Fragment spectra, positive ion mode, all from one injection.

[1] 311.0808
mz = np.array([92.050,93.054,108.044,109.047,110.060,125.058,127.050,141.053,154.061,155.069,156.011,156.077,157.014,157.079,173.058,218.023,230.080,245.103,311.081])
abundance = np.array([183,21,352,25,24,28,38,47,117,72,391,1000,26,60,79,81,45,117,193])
assignment = ["C6H6N+ from *c1ccc(N)cc1","","C6H6NO+","","","","","","C6H8N3O2+ from *Nc1cc(OC)nc(OC)n1","","C6H6NO2S+ from *S(=O)(=O)c1ccc(N)cc1","C6H10N3O2+ from *Nc1cc(OC)nc(OC)n1","","","","C6H8N3O4S+ from *S(=O)(=O)Nc1cc(OC)nc(OC)n1","","C12H13N4O2+","C12H15N4O4S+ precursor"]
-> [M+H]+ of C12H14N4O4S, probably Sulfadimethoxine, COc1cc(NS(=O)(=O)c2ccc(N)cc2)nc(OC)n1. Elutes at 4.4 min.
Chance of each structure for C12H14N4O4S [M+H]+: Sulfadimethoxine, COc1cc(NS(=O)(=O)c2ccc(N)cc2)nc(OC)n1: 79%; sulphamoprine, COc1cc(OC)nc(NS(=O)(=O)c2ccc(N)cc2)n1: 9%; Sulfadoxine, COc1ncnc(NS(=O)(=O)c2ccc(N)cc2)c1OC: 5%; none of these: 7%

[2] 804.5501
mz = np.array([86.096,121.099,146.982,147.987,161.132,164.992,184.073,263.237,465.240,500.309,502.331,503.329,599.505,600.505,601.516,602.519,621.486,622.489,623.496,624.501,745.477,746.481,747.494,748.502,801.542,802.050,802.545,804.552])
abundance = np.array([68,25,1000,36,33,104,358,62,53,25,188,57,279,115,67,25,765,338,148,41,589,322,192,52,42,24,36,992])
assignment = ["C5H12N+","","C2H5NaO4P+","","","C2H7NaO5P+","","C18H31O+","","","C26H49NO6P+","","C39H67O4+","","C37H70NaO4+","","","","","","C41H71NaO8P+","","C41H73NaO8P+","","","","",""]
-> C44H80NNaO8P+; most likely C44H80NO8P as [M+Na]+. No structure assigned. Elutes at 8.0 min.

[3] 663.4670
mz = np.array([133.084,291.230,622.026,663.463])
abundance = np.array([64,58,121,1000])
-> Ion formula probably C33H68NaO11+. Another ion of the same compound would help confirm this. Elutes at 8.1 min.

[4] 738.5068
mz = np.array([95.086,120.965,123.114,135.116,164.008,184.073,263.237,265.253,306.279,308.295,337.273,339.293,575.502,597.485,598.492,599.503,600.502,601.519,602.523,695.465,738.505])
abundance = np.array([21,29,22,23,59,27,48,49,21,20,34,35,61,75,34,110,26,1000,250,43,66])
assignment = ["","","","","C2H8NNaO4P+","","C18H31O+","C18H33O+","","","","","","C37H66NaO4+","","C37H68NaO4+","","C37H70NaO4+","","C37H69NaO8P+","C39H74NNaO8P+ precursor"]
-> C39H74NNaO8P+; most likely C39H74NO8P as [M+Na]+. No structure assigned. Class: Glycerophospholipids. Elutes at 8.4 min.

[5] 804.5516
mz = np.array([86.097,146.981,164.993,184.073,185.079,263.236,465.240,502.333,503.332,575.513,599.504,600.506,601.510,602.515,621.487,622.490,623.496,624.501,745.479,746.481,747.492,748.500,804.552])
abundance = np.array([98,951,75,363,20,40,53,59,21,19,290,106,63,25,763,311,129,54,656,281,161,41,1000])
assignment = ["C5H12N+","C2H5NaO4P+","C2H7NaO5P+","","","C16H32NaO+","","","","","","","","","","","","","C41H71NaO8P+","","C41H73NaO8P+","","C44H80NNaO8P+ precursor"]
-> C44H80NNaO8P+; most likely C44H80NO8P as [M+Na]+. No structure assigned. Class: Glycerophospholipids. Elutes at 8.5 min.

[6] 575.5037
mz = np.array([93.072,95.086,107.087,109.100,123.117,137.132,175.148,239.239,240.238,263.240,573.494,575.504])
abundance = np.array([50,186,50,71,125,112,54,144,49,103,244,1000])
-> Fragments with one fitting formula: 137.132 C10H17+, 123.117 C9H15+, 95.086 C7H11+. Elutes at 8.9 min.

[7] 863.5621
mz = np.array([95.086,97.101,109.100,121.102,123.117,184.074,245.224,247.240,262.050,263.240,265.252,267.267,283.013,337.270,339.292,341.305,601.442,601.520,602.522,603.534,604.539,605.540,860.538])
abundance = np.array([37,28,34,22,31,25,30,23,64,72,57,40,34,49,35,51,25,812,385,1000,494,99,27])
assignment = ["","","","","","","","","","","C18H33O+","","","","","C21H41O3+","","C39H69O4+","","C39H71O4+","","",""]
-> C45H84O13P+; most likely C45H83O13P as [M+H]+. No structure assigned. Elutes at 9.0 min.

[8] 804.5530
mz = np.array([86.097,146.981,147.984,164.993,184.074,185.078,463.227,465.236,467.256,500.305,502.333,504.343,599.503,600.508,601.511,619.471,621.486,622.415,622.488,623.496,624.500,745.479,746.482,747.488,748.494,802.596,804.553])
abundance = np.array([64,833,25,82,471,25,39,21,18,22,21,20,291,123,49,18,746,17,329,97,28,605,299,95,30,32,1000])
assignment = ["C5H12N+","C2H5NaO4P+","","C2H7NaO5P+","","","","","","","","","","","","","","","","","","C41H71NaO8P+","","","","","C44H80NNaO8P+ precursor"]
-> C44H80NNaO8P+; most likely C44H80NO8P as [M+Na]+. No structure assigned. Class: Glycerophospholipids. Elutes at 9.1 min.

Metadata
MS platform: maXis
Method: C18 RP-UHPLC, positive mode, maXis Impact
Run type: blank
Dataset: GFOP - Food - Plate11 grain nut
Repository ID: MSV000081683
